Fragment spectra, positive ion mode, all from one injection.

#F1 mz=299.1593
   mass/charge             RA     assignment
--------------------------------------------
       55.0548              9        C4H7+
       70.0656              7       C4H8N+
       83.0495              4       C5H7O+
       84.0810              6      C5H10N+
       87.0442              7      C4H7O2+
      100.0755              4 C5H10NO+ (C9H13NO4 lost)
      101.0599             18 C5H9O2+ (C9H14N2O3 lost)
      116.0705              5 C5H10NO2+ (C9H13NO3 lost)
      118.0865             11 C5H12NO2+ (C9H11NO3 lost)
      127.0501              6 C5H7N2O2+ (C9H16O3 lost)
      136.0622              5
      139.0393              4 C7H7O3+ (C7H16N2O2 lost)
      152.0704              4 C8H10NO2+ (C6H13NO3 lost)
      181.0968             11 C9H13N2O2+ (C5H10O3 lost)
      184.0970              4 C9H14NO3+ (C5H9NO2 lost)
      198.0757              4 C9H12NO4+ (C5H11NO lost)
      199.1080              8 C9H15N2O3+ (C5H8O2 lost)
      213.0872             11 C9H13N2O4+ (C5H10O lost)
      263.1400              4 C14H19N2O3+ (2 H2O lost)
      281.1156              4
      281.1505              7 C14H21N2O4+ (H2O lost)
      299.1604            100 C14H23N2O5+ (precursor)
Result: Tentative composition C14H23N2O5+. Estimated probability 0.77. Retention time: 0.4 min.

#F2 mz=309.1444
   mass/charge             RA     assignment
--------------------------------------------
       55.0548              7        C4H7+
       65.0681              4
       70.0655              9       C4H8N+
       84.0809             14      C5H10N+
       87.0442             10      C4H7O2+
      101.0597             12      C5H9O2+
      128.0703              6 C6H10NO2+ (C9H11NO3 lost)
      130.0864              6 C6H12NO2+ (C9H9NO3 lost)
      152.0571              4
      163.0861              5 C9H11N2O+ (C6H10O4 lost)
      176.0707              4 C10H10NO2+ (C5H11NO3 lost)
      180.1002              4
      205.0978             16 C11H13N2O2+ (C4H8O3 lost)
      221.9228              4
      223.1089             28
      247.1083              6 C13H15N2O3+ (C2H6O2 lost)
      261.0854              8
      263.1018              5 C13H15N2O4+ (C2H6O lost)
      265.1183             40 C13H17N2O4+ (C2H4O lost)
      291.1318              9
      304.9423              5
      309.1449            100 C15H21N2O5+ (precursor)
Result: Tentative composition C15H21N2O5+. Estimated probability 0.52. Retention time: 0.4 min.

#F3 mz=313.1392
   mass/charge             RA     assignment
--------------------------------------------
       55.0547             10        C4H7+
       70.0656              4       C4H8N+
       83.0491              5       C5H7O+
       84.0810              6      C5H10N+
       87.0443             10      C4H7O2+
      100.0753              4     C5H10NO+
      101.0599             15      C5H9O2+
      112.0756              5     C6H10NO+
      118.0863              7 C5H12NO2+ (C9H9NO4 lost)
      127.0499              9 C5H7N2O2+ (C9H14O4 lost)
      130.0864              8 C6H12NO2+ (C8H9NO4 lost)
      152.0707              7 C8H10NO2+ (C6H11NO4 lost)
      166.0862              5 C9H12NO2+ (C5H9NO4 lost)
      168.1019              6 C9H14NO2+ (C5H7NO4 lost)
      178.0860              5 C10H12NO2+ (C4H9NO4 lost)
      184.0980              4
      195.0769              6 C9H11N2O3+ (C5H10O3 lost)
      213.0873             29 C9H13N2O4+ (C5H8O2 lost)
      227.1027             31 C10H15N2O4+ (C4H6O2 lost)
      267.1339              7 C13H19N2O4+ (CH2O2 lost)
      295.1295              7 C14H19N2O5+ (H2O lost)
      313.1394            100 C14H21N2O6+ (precursor)
Result: Tentative composition C14H21N2O6+. A better scan would help confirm this. Estimated probability 0.78. Retention time: 0.5 min.
Structure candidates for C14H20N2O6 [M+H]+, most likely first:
CC(C)(C)OC(=O)N1CCCC1C(=O)ON1C(=O)CCC1=O (0.12)
none of these (0.88)

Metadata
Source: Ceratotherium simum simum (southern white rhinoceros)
MS platform: Q Exactive
Health: healthy
Extract: methanol-water (1:1)
Sex: female
Setting: zoo
Material: feces
Latitude and longitude as deposited: 32.88 N, 117.23 W
Method: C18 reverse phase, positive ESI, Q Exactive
Study: SD Zoo - Rhino fecal samples 2019
